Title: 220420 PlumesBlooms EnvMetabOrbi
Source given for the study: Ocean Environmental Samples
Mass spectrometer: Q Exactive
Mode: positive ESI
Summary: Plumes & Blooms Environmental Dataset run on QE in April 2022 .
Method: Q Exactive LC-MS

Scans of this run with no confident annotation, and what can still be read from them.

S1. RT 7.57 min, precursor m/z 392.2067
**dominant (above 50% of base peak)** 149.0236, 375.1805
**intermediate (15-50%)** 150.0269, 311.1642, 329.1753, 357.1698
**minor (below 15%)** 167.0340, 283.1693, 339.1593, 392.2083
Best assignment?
Likely formula C21H26O6 ([M+NH4]+, ion C21H30NO6+). Confidence 0.90.
Fragment ions: m/z 392.2083 C21H30NO6+ (precursor) | m/z 375.1805 C21H27O6+ (NH3 lost) | m/z 357.1698 C21H25O5+ (H2O + NH3 lost) | m/z 339.1593 C21H23O4+ (2 H2O + NH3 lost) | m/z 329.1753 C20H25O4+ (CH5NO2 lost) | m/z 311.1642 C20H23O3+ (CH7NO3 lost) | m/z 283.1693 C19H23O2+ | m/z 167.0340 C8H7O4+ | m/z 149.0236 C8H5O3+

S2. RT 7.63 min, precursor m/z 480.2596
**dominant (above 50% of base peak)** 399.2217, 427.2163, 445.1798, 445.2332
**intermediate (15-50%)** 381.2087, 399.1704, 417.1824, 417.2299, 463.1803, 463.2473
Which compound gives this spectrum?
Likely formula C25H34O8 ([M+NH4]+, ion C25H38NO8+). Confidence 0.95.

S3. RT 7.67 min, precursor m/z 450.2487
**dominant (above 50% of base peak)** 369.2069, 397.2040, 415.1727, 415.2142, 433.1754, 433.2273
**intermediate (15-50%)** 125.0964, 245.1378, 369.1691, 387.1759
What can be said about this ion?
Likely formula C24H32O7 ([M+NH4]+, ion C24H36NO7+).

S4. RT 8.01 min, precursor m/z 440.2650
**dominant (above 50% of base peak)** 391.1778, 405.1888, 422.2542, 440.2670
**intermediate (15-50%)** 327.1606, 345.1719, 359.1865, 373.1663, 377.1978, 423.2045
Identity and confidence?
Ion formula probably C23H38NO7+.

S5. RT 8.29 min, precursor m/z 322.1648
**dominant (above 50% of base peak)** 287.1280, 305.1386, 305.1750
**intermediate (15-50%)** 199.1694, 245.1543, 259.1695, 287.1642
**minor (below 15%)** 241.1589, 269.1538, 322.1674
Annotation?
Likely formula C17H20O5 ([M+NH4]+, ion C17H24NO5+).

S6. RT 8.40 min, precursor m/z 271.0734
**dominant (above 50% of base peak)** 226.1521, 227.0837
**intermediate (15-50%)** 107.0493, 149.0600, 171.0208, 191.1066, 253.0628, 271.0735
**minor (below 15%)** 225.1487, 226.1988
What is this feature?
Mass differences fit H2O to 253.0628, CO2 to 227.0837. Low-mass fragments fit 107.0493 C7H7O+. Formula: undetermined. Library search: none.

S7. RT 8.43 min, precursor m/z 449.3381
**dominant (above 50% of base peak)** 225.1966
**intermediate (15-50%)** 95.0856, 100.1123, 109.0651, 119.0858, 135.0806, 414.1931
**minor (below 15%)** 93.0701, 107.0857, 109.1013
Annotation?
Ion formula probably C26H45N2O4+. This scan alone may not settle the call. Confidence 0.81.
Fragment ions: m/z 225.1966 C13H25N2O+ | m/z 135.0806 C9H11O+ | m/z 119.0858 C9H11+ | m/z 109.1013 C8H13+ | m/z 109.0651 C7H9O+ | m/z 107.0857 C8H11+ | m/z 100.1123 C6H14N+ | m/z 95.0856 C7H11+ | m/z 93.0701 C7H9+

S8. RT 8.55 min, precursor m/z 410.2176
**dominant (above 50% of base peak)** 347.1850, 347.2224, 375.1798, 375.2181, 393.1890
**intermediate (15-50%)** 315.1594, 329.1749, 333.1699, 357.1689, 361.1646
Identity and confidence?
Likely formula C21H28O7 ([M+NH4]+, ion C21H32NO7+). This scan alone may not settle the call. Confidence 0.92.
Fragment ions: m/z 375.1798 C21H27O6+ (H2O + NH3 lost) | m/z 361.1646 C20H25O6+ (CH7NO lost) | m/z 347.1850 C20H27O5+ (CH5NO2 lost) | m/z 333.1699 C19H25O5+ (C2H7NO2 lost) | m/z 329.1749 C20H25O4+ (CH7NO3 lost) | m/z 315.1594 C19H23O4+ (C2H9NO3 lost)

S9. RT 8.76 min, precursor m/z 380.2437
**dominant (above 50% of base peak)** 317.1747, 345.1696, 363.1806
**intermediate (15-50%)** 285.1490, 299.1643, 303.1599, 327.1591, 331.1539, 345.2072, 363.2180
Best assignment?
Likely formula C21H30O5 ([M+NH4]+, ion C21H34NO5+). Confidence 0.92.
Fragment ions: m/z 363.2180 C21H31O5+ (NH3 lost) | m/z 345.2072 C21H29O4+ (H2O + NH3 lost) | m/z 317.1747 C19H25O4+ (C2H9NO lost) | m/z 303.1599 C18H23O4+ (C3H11NO lost) | m/z 299.1643 C19H23O3+ (C2H11NO2 lost) | m/z 285.1490 C18H21O3+ (C3H13NO2 lost)

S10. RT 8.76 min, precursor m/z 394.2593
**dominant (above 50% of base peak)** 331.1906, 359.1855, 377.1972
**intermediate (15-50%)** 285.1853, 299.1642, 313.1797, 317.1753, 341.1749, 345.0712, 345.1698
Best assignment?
Composition C22H36NO5+; not identified further. This scan alone may not settle the call. Much of the strong signal is not assigned to this ion.

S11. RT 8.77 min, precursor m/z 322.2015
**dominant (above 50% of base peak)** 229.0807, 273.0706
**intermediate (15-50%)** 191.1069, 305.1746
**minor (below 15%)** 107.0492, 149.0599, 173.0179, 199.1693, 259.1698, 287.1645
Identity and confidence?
Ion formula probably C18H28NO4+. Much of the strong signal is not assigned to this ion.

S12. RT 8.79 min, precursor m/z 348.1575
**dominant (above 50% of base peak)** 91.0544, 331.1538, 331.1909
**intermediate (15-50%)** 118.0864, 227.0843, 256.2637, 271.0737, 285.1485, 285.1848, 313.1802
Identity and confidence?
Low-mass fragments fit 118.0864 C5H12NO2+, 91.0544 C7H7+. Often a marker: 91.0544 (benzyl or tropylium); isomers are possible. Formula: undetermined. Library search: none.

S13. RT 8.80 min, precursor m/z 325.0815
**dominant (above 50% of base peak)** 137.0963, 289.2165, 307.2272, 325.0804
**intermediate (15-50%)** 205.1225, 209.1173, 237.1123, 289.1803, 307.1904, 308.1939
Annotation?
Formula: undetermined. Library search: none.

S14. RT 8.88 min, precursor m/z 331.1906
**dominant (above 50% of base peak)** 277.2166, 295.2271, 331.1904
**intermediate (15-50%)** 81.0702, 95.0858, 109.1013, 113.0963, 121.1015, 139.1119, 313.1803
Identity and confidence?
Composition C20H27O4+; not identified further. Confidence 1.00.
Fragment ions: m/z 331.1904 C20H27O4+ (precursor) | m/z 313.1803 C20H25O3+ (H2O lost) | m/z 139.1119 C9H15O+ | m/z 121.1015 C9H13+ | m/z 113.0963 C7H13O+ | m/z 109.1013 C8H13+ | m/z 95.0858 C7H11+ | m/z 81.0702 C6H9+

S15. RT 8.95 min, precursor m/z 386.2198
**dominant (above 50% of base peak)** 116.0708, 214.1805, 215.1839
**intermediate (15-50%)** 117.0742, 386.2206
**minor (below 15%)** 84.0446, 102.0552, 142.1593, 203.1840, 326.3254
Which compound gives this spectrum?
Low-mass fragments fit 116.0708 C5H10NO2+, 102.0552 C4H8NO2+. Formula: undetermined. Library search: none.

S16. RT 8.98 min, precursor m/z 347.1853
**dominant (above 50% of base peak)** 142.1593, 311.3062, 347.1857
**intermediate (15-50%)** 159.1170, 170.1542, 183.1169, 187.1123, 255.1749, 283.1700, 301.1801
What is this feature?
Likely formula C20H26O5 ([M+H]+, ion C20H27O5+). Confidence 0.71.
Fragment ions: m/z 347.1857 C20H27O5+ (precursor) | m/z 301.1801 C19H25O3+ (CH2O2 lost) | m/z 283.1700 C19H23O2+ (CH2O2 + H2O lost) | m/z 255.1749 C18H23O+ (C2H4O4 lost) | m/z 187.1123 C13H15O+ | m/z 183.1169 C14H15+ | m/z 159.1170 C12H15+

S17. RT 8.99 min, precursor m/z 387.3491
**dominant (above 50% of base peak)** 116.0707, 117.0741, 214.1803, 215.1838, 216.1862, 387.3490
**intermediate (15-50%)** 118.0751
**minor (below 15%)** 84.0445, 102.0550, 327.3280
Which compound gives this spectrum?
Mass differences fit C2H4O2 to 327.3280. Low-mass fragments fit 116.0707 C5H10NO2+, 102.0550 C4H8NO2+. Formula: undetermined. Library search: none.

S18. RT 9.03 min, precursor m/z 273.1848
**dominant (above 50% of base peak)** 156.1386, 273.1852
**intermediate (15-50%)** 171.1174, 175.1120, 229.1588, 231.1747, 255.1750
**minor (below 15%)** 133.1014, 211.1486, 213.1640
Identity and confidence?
Composition C18H25O2+; not identified further. Confidence 0.97.
Fragment ions: m/z 273.1852 C18H25O2+ (precursor) | m/z 255.1750 C18H23O+ (H2O lost) | m/z 231.1747 C16H23O+ (C2H2O lost) | m/z 229.1588 C16H21O+ (C2H4O lost) | m/z 213.1640 C16H21+ (C2H4O2 lost) | m/z 211.1486 C16H19+ (C2H6O2 lost) | m/z 175.1120 C12H15O+ (C6H10O lost) | m/z 171.1174 C13H15+ | m/z 133.1014 C10H13+

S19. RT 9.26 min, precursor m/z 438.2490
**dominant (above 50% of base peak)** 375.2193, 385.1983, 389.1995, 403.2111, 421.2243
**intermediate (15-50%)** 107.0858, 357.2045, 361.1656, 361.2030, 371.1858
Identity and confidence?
Ion formula probably C23H36NO7+. Confidence 0.89.
Fragment ions: m/z 403.2111 C23H31O6+ (H2O + NH3 lost) | m/z 371.1858 C22H27O5+ (CH9NO2 lost) | m/z 361.1656 C20H25O6+ (C3H11NO lost) | m/z 107.0858 C8H11+

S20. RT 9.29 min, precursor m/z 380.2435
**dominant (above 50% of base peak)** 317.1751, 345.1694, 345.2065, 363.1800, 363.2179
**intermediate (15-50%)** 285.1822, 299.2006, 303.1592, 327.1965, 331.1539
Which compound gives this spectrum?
Composition C21H34NO5+; not identified further. Confidence 0.97.
Fragment ions: m/z 363.2179 C21H31O5+ (NH3 lost) | m/z 345.2065 C21H29O4+ (H2O + NH3 lost) | m/z 327.1965 C21H27O3+ (2 H2O + NH3 lost) | m/z 317.1751 C19H25O4+ (C2H9NO lost) | m/z 303.1592 C18H23O4+ (C3H11NO lost) | m/z 299.2006 C20H27O2+ (CH7NO3 lost)

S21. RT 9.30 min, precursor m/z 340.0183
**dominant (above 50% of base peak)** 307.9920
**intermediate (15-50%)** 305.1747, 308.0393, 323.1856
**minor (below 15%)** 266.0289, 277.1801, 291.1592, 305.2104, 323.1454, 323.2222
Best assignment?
Mass differences fit CH4O to 307.9920. Formula: undetermined. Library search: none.

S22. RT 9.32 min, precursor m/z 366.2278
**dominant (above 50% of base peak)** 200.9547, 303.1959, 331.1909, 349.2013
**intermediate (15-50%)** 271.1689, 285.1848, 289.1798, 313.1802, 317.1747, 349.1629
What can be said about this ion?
Likely formula C20H28O5 ([M+NH4]+, ion C20H32NO5+). Confidence 0.96.
Fragment ions: m/z 349.2013 C20H29O5+ (NH3 lost) | m/z 331.1909 C20H27O4+ (H2O + NH3 lost) | m/z 317.1747 C19H25O4+ (CH7NO lost) | m/z 313.1802 C20H25O3+ (2 H2O + NH3 lost) | m/z 303.1959 C19H27O3+ (CH5NO2 lost) | m/z 289.1798 C18H25O3+ (C2H7NO2 lost) | m/z 285.1848 C19H25O2+ (CH7NO3 lost) | m/z 271.1689 C18H23O2+ (C2H9NO3 lost)

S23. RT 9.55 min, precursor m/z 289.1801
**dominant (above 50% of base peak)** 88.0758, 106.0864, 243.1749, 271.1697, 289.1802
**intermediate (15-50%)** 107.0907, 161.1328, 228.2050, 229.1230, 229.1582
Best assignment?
Composition C18H25O3+; not identified further. Confidence 0.98.
Fragment ions: m/z 289.1802 C18H25O3+ (precursor) | m/z 271.1697 C18H23O2+ (H2O lost) | m/z 243.1749 C17H23O+ (CH2O2 lost) | m/z 229.1582 C16H21O+ (C2H4O2 lost) | m/z 229.1230 C15H17O2+ (C3H8O lost) | m/z 161.1328 C12H17+

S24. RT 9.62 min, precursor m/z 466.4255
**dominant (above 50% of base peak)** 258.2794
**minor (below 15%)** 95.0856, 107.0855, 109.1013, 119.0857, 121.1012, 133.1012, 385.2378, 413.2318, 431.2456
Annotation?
Formula candidates: C29H56NO3+ (81% of fragment height). Under C29H56NO3+: main product ions: 258.2794 C16H36NO+, 133.1012 C10H13+, 121.1012 C9H13+, 119.0857 C9H11+, 109.1013 C8H13+, 107.0855 C8H11+, 95.0856 C7H11+. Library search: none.

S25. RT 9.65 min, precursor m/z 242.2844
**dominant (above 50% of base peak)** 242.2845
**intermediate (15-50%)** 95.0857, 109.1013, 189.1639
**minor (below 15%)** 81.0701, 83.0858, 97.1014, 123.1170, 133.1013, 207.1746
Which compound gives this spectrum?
Ion formula probably C16H36N+.

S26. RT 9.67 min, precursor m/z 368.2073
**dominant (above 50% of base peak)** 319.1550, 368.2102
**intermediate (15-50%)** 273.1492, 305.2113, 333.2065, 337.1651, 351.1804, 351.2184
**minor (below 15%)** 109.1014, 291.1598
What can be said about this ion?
Mass differences fit NH3 to 351.1804, CH5N to 337.1651. Formula candidates: C19H30NO6+ (81% of fragment height). The first would be C19H26O6 as [M+NH4]+. Under C19H30NO6+: fragments: 351.1804 C19H27O6+, 337.1651 C18H25O6+, 319.1550 C18H23O5+, 291.1598 C17H23O4+, 273.1492 C17H21O3+, 109.1014 C8H13+. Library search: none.

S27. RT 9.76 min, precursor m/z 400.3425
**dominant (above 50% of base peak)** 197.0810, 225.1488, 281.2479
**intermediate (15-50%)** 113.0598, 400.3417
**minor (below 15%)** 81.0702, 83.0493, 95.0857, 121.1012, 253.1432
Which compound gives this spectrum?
Ion formula probably C23H46NO4+. This scan alone may not settle the call. Confidence 0.89.
Fragment ions: m/z 400.3417 C23H46NO4+ (precursor) | m/z 281.2479 C18H33O2+ | m/z 121.1012 C9H13+ | m/z 113.0598 C6H9O2+ | m/z 95.0857 C7H11+ | m/z 83.0493 C5H7O+ | m/z 81.0702 C6H9+

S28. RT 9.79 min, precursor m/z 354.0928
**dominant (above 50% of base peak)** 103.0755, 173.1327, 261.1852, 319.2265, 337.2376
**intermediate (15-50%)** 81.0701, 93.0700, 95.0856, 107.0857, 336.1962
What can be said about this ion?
Low-mass fragments fit 107.0857 C8H11+, 103.0755 C5H11O2+, 95.0856 C7H11+, 93.0700 C7H9+, 81.0701 C6H9+. Formula: undetermined. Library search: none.

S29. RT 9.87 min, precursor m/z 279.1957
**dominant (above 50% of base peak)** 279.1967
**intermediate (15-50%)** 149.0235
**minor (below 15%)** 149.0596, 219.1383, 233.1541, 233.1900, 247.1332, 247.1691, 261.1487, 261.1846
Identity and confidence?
Composition C17H27O3+; not identified further. Confidence 0.98.
Fragment ions: m/z 279.1967 C17H27O3+ (precursor) | m/z 261.1846 C17H25O2+ (H2O lost) | m/z 247.1691 C16H23O2+ (CH4O lost) | m/z 233.1900 C16H25O+ (CH2O2 lost) | m/z 233.1541 C15H21O2+ (C2H6O lost) | m/z 219.1383 C14H19O2+ (C3H8O lost) | m/z 149.0596 C9H9O2+

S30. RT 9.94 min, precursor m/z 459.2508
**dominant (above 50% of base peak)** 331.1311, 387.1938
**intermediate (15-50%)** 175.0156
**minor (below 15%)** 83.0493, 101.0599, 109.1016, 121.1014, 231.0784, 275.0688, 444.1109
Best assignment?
Formula candidates: C23H40O7P+ (93% of fragment height). The first would be C23H39O7P as [M+H]+. Under C23H40O7P+: main product ions: 387.1938 C19H32O6P+, 331.1311 C15H24O6P+, 275.0688 C11H16O6P+, 231.0784 C10H16O4P+, 175.0156 C6H8O4P+, 121.1014 C9H13+, 109.1016 C8H13+, 101.0599 C5H9O2+, 83.0493 C5H7O+. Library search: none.

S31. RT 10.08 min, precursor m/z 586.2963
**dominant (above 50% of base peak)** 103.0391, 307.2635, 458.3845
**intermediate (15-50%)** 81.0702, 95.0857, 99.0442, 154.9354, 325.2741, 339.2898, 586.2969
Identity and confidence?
Low-mass fragments fit 103.0391 C4H7O3+, 99.0442 C5H7O2+, 95.0857 C7H11+, 81.0702 C6H9+. Formula: undetermined. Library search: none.

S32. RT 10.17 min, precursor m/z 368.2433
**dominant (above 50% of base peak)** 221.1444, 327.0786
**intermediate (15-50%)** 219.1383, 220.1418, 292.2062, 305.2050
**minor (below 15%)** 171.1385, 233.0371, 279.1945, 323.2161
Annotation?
Likely formula C20H30O5 ([M+NH4]+, ion C20H34NO5+).

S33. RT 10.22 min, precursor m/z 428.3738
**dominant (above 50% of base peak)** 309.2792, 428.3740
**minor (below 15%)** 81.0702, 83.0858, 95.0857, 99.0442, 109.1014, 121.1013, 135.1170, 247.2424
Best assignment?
Likely formula C25H50NO4 ([M]+, ion C25H50NO4+). Confidence 0.86.
Fragment ions: m/z 428.3740 C25H50NO4+ (precursor) | m/z 309.2792 C20H37O2+ | m/z 135.1170 C10H15+ | m/z 121.1013 C9H13+ | m/z 109.1014 C8H13+ | m/z 99.0442 C5H7O2+ | m/z 95.0857 C7H11+ | m/z 83.0858 C6H11+ | m/z 81.0702 C6H9+

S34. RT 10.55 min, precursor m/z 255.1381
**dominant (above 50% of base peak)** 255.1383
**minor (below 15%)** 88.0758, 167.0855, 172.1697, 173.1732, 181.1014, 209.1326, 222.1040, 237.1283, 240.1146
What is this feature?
Ion formula probably C17H19O2+. May be an in-source fragment.

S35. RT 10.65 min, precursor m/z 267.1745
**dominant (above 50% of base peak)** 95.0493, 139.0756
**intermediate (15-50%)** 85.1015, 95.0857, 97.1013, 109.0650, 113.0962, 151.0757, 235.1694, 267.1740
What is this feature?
Likely formula C19H24O2 ([M+H-H2O]+, ion C19H23O+). This scan alone may not settle the call. Confidence 0.73.
Fragment ions: m/z 267.1740 C19H23O+ (precursor) | m/z 113.0962 C7H13O+ | m/z 109.0650 C7H9O+ | m/z 97.1013 C7H13+ | m/z 95.0857 C7H11+ | m/z 95.0493 C6H7O+ | m/z 85.1015 C6H13+

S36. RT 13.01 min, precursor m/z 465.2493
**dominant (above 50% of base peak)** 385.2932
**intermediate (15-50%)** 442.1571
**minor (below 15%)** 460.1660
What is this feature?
Likely CCCCCCCCCCCCOCCOCCOCCOCCOS(=O)(=O)O or a close isomer (C20H42O8S, [M+Na]+). Likely class: Organic sulfuric acids and derivatives. This ion alone may not settle the call. Confidence 0.71.
Fragment ions: m/z 385.2932 C20H42NaO5+ (SO3 lost)
